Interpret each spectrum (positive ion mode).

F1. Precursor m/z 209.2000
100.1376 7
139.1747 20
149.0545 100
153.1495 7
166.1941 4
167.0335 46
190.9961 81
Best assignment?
Ion formula probably C13H25N2+. This scan alone may not settle the call. Some main peaks are unassigned, so the spectrum may be mixed. Retention 1938 s.

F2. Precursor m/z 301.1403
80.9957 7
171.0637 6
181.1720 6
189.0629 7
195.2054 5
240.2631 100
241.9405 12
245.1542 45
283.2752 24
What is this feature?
Ion formula probably C16H22NaO4+. Another ion of the same compound would help confirm this. Retention 1956 s.

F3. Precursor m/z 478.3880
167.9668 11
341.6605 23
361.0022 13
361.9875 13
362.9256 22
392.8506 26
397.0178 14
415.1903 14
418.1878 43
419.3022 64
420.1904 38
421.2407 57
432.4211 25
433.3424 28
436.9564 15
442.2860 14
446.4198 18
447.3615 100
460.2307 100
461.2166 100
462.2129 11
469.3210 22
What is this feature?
Ion formula probably C29H52NO4+. This scan alone may not settle the call. Some main peaks are unassigned, so the spectrum may be mixed. Retention 1944 s.

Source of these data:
Instrument: LTQ Velos ETD
Run type: pooled QC
Method: LC-MS/MS lipidomics, positive mode
Study: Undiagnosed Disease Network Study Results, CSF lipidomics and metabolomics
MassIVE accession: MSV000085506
